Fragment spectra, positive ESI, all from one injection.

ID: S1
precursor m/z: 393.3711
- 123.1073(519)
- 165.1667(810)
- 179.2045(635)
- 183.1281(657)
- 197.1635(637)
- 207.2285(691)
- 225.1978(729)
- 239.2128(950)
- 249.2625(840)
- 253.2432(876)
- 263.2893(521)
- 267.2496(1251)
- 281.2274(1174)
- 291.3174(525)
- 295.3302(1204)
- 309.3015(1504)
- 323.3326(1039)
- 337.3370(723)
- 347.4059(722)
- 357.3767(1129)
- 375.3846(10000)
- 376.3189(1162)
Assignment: Ion formula probably C26H49O2+. A better scan would help confirm this. Much of the strong signal is not assigned to this ion. Retention time: 2649 s.

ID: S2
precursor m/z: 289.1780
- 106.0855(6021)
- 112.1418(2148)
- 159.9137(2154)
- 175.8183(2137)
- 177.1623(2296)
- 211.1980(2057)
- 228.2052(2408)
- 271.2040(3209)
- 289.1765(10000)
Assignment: Ion formula probably C18H25O3+. A better scan would help confirm this. Retention time: 2651 s.

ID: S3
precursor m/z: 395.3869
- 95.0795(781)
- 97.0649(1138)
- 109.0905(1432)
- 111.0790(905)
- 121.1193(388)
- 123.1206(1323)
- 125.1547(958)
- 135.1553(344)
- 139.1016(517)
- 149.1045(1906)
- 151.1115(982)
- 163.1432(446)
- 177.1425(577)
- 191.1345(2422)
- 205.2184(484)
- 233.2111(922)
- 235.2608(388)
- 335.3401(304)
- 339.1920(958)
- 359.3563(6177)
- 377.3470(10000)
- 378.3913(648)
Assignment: The ion is C26H51O2+. A better scan would help confirm this. Much of the strong signal is not assigned to this ion. Retention time: 2659 s.

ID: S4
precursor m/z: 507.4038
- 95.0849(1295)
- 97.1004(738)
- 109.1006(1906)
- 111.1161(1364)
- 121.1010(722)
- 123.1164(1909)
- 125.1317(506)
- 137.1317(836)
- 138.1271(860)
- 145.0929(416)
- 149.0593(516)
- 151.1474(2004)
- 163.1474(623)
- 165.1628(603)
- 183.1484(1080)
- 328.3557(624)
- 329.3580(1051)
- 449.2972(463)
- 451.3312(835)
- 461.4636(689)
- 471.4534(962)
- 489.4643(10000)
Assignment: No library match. Formula: undetermined. Small ions: 165.1628 C12H21+, 163.1474 C12H19+, 151.1474 C11H19+, 138.1271 C9H16N+, 137.1317 C10H17+, 125.1317 C9H17+, 123.1164 C9H15+, 121.1010 C9H13+, 111.1161 C8H15+, 109.1006 C8H13+, 97.1004 C7H13+, 95.0849 C7H11+. Retention time: 2689 s.

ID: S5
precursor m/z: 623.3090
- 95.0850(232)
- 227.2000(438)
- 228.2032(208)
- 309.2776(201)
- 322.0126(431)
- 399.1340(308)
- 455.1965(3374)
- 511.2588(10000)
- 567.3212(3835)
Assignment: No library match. Formula candidates: C38H43N2O6+ (score 0.18, explains 96%). Retention time: 2691 s.

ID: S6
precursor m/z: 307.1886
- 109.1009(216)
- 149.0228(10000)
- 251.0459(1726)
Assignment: C18H27O4+; most likely C18H26O4 as [M+H]+. No structure assigned. Estimated probability 1.00. Retention time: 2707 s.
Annotated peaks: 149.0228 C8H5O3+
Chance of each structure for C18H26O4 [M+H]+: 0.30 Dipentyl phthalate, CCCCCOC(=O)c1ccccc1C(=O)OCCCCC | 0.04 Diisopentyl phthalate, CC(C)CCOC(=O)c1ccccc1C(=O)OCCC(C)C | 0.03 1-O-butyl 2-O-hexyl benzene-1,2-dicarboxylate, CCCCCCOC(=O)c1ccccc1C(=O)OCCCC | 0.63 none of these

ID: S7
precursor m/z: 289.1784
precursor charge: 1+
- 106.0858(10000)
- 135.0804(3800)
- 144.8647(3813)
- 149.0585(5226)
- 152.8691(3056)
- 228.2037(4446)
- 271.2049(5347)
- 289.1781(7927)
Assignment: C18H25O3+; most likely C18H24O3 as [M+H]+. No structure assigned. Retention time: 2717 s.

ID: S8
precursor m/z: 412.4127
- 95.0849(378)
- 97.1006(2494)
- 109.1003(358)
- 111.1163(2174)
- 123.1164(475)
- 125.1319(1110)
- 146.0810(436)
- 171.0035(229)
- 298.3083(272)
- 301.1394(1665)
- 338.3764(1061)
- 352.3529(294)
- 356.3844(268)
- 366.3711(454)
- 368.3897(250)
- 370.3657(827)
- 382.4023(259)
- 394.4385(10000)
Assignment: Ion formula probably C26H54NO2+. A better scan would help confirm this. Retention time: 2746 s.

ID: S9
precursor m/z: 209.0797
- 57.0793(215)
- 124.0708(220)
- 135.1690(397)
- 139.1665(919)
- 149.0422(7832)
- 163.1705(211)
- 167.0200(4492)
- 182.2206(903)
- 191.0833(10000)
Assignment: Ion formula probably C11H13O4+. A better scan would help confirm this. Much of the strong signal is not assigned to this ion. Retention time: 2748 s.

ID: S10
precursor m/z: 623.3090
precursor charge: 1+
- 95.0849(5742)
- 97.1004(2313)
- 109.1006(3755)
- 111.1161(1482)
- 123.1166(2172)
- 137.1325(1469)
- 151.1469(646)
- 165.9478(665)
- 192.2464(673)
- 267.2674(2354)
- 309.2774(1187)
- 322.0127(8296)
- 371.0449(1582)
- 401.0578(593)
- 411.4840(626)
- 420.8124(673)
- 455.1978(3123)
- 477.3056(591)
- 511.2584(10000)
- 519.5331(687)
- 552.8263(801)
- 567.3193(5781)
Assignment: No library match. Formula candidates: C38H43N2O6+ (score 0.20, explains 70%). Small ions: 137.1325 C10H17+, 123.1166 C9H15+, 111.1161 C8H15+, 109.1006 C8H13+, 97.1004 C7H13+, 95.0849 C7H11+. Retention time: 2754 s.

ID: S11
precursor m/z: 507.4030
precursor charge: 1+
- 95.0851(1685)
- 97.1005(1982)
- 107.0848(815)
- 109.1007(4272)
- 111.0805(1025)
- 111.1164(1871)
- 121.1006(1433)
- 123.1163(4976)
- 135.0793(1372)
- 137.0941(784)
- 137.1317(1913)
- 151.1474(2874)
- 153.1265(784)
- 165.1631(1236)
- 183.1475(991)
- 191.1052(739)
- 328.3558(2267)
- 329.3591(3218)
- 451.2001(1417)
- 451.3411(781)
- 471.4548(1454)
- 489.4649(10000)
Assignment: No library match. Formula: undetermined. Small ions: 165.1631 C12H21+, 153.1265 C10H17O+, 151.1474 C11H19+, 137.1317 C10H17+, 123.1163 C9H15+, 121.1006 C9H13+, 111.1164 C8H15+, 111.0805 C7H11O+, 109.1007 C8H13+, 107.0848 C8H11+, 97.1005 C7H13+, 95.0851 C7H11+. Retention time: 2755 s.

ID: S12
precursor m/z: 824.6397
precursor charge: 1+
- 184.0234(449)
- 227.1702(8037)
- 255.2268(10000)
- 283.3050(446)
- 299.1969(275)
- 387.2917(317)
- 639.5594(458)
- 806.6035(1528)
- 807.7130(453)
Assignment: The ion is C44H90NO12+. A better scan would help confirm this. Much of the strong signal is not assigned to this ion. Retention time: 2764 s.

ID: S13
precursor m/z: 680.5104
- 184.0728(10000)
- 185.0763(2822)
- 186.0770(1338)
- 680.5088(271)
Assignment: Tentatively the lipid PC 28:0 (C36H72NO8P, [M+H]+). What was isolated is the M+2 isotope of that ion. Estimated probability 0.58. Retention time: 2766 s.

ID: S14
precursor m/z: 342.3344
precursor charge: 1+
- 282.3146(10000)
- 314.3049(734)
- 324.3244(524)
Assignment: C21H44NO2+; most likely C21H43NO2 as [M+H]+. No structure assigned. Estimated probability 0.85. Retention time: 2780 s.
Annotated peaks: 324.3244 C21H42NO+ | 314.3049 C19H40NO2+ | 282.3146 C19H40N+
Chance of each structure for C21H43NO2 [M+H]+: 0.28 3-(octadecylamino)propanoic acid, CCCCCCCCCCCCCCCCCCNCCC(=O)O | 0.72 none of these

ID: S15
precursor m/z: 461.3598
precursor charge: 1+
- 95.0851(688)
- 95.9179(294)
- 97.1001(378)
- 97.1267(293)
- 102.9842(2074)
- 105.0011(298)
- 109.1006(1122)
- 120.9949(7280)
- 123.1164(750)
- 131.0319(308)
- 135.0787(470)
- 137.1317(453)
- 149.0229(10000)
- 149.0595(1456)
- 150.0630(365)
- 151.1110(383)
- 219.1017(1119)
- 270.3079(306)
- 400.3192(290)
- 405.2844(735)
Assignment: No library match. Formula: undetermined. Small ions: 123.1164 C9H15+, 109.1006 C8H13+, 95.0851 C7H11+. Retention time: 2782 s.

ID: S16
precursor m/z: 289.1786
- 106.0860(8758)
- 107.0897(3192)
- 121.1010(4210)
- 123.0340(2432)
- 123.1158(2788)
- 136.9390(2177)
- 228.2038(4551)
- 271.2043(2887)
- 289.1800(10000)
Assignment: Ion formula probably C18H25O3+. This ion alone may not settle the call. Retention time: 2783 s.

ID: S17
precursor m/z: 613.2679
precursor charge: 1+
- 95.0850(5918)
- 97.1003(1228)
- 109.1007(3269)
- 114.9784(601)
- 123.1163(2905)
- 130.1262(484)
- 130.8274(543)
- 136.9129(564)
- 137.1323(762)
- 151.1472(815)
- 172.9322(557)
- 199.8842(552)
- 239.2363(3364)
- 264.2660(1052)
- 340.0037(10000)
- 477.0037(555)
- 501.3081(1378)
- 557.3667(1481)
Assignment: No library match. Formula: undetermined. Small ions: 151.1472 C11H19+, 137.1323 C10H17+, 123.1163 C9H15+, 109.1007 C8H13+, 97.1003 C7H13+, 95.0850 C7H11+. Retention time: 2788 s.

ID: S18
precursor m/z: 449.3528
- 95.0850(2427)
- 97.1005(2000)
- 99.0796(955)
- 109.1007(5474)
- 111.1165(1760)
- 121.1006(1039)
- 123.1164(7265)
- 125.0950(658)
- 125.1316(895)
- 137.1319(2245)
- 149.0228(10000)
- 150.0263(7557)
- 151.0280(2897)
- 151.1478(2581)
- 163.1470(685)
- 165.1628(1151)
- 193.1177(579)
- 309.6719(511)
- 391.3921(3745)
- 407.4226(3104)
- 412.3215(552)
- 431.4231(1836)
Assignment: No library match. Formula: undetermined. Small ions: 165.1628 C12H21+, 163.1470 C12H19+, 151.1478 C11H19+, 137.1319 C10H17+, 125.1316 C9H17+, 123.1164 C9H15+, 121.1006 C9H13+, 111.1165 C8H15+, 109.1007 C8H13+, 97.1005 C7H13+, 95.0850 C7H11+. Retention time: 2796 s.

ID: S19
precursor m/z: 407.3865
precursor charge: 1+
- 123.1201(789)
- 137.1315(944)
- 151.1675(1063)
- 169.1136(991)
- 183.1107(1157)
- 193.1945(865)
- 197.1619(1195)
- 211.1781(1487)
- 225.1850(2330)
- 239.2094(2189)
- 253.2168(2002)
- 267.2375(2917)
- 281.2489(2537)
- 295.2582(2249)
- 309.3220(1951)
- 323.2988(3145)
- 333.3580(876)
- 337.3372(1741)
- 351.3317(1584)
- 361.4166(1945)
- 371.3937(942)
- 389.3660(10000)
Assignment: The ion is C27H51O2+. A better scan would help confirm this. Much of the strong signal is not assigned to this ion. Retention time: 2797 s.

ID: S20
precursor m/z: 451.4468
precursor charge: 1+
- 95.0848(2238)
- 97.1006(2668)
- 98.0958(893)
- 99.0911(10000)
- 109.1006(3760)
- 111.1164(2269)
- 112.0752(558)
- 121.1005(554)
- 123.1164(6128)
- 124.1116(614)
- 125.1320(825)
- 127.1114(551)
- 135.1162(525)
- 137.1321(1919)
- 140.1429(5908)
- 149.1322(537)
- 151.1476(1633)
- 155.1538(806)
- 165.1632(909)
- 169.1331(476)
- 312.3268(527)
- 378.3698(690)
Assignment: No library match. Formula: undetermined. Small ions: 165.1632 C12H21+, 155.1538 C9H19N2+, 151.1476 C11H19+, 149.1322 C11H17+, 140.1429 C9H18N+, 137.1321 C10H17+, 135.1162 C10H15+, 127.1114 C8H15O+, 125.1320 C9H17+, 124.1116 C8H14N+, 123.1164 C9H15+, 121.1005 C9H13+, 112.0752 C6H10NO+, 111.1164 C8H15+, 109.1006 C8H13+, 99.0911 C5H11N2+, 98.0958 C6H12N+, 97.1006 C7H13+, 95.0848 C7H11+. Retention time: 2804 s.

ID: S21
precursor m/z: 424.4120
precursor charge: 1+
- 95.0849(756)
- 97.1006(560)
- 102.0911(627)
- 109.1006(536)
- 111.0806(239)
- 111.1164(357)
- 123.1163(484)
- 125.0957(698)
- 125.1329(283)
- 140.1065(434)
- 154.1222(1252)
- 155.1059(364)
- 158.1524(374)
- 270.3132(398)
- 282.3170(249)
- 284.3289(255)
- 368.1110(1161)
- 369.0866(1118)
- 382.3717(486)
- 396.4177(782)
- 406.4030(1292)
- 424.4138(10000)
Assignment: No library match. Formula: undetermined. Neutral losses: H2O to 406.4030, CO to 396.4177. Small ions: 155.1059 C9H15O2+, 154.1222 C9H16NO+, 140.1065 C8H14NO+, 125.0957 C8H13O+, 123.1163 C9H15+, 111.1164 C8H15+, 111.0806 C7H11O+, 109.1006 C8H13+, 102.0911 C5H12NO+, 97.1006 C7H13+, 95.0849 C7H11+. Retention time: 2805 s.

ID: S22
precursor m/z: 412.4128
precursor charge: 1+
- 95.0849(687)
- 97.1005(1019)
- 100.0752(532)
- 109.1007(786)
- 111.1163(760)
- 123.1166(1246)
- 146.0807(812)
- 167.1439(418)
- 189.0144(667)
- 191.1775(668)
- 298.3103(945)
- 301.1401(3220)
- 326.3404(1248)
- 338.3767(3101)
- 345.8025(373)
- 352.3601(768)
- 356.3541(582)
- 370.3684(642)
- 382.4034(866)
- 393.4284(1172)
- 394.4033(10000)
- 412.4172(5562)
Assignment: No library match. Formula: undetermined. Neutral losses: H2O to 394.4033. Small ions: 146.0807 C6H12NO3+, 123.1166 C9H15+, 111.1163 C8H15+, 109.1007 C8H13+, 100.0752 C5H10NO+, 97.1005 C7H13+, 95.0849 C7H11+. Retention time: 2808 s.

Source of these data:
Sample origin: Homo sapiens
MS platform: LTQ Orbitrap Velos
Material: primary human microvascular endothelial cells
Time: 24 h
Treatment: icMERS-CoV infection
Method: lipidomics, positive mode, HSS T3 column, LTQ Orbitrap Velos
Extract: MPLEx chloroform phase (lipids)
Data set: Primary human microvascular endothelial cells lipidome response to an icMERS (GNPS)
